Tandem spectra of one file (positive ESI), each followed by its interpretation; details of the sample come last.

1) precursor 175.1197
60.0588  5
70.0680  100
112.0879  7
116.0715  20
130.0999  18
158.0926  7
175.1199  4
The ion is C6H15N4O2+. This scan alone may not settle the call. Much of the strong signal is not assigned to this ion. Retention 0.2 min.

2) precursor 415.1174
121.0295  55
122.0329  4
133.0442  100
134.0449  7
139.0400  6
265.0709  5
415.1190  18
Candidate ion formulas, none certain: C17H23N2O8S+, score 0.27. Fragments with one fitting formula: 139.0400 C7H7O3+. Retention 1.4 min.

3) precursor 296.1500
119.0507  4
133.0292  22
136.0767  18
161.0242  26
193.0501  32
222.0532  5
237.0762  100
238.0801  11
Tentatively COc1cc(C=CC(=O)OCC[N+](C)(C)C)cc(O)c1O (C15H22NO5, [M]+). Class: Cinnamic acids and derivatives. Retention 1.4 min.
Possible structures for C15H22NO5 [M]+ (probability): COc1cc(C=CC(=O)OCC[N+](C)(C)C)cc(O)c1O 0.68 | not listed 0.32
Assigned peaks: 133.0292 C8H5O2+ | 136.0767 C8H10NO+ | 161.0242 C9H5O3+ | 193.0501 C10H9O4+ | 237.0762 C12H13O5+ (loss of C3H9N)

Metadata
Source given for the study: food metagenome
Acquired on: maXis
Study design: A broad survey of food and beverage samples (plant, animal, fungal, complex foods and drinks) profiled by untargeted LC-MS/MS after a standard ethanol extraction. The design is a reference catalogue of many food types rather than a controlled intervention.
Material: wasabi_paste
Food category: food_source_plant
Extract: ethanol-water (19:1)
Setting: solid material, frozen
Method: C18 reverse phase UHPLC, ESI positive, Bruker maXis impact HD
Project: GFOP - Food - Beverage - Data set 1
Keywords: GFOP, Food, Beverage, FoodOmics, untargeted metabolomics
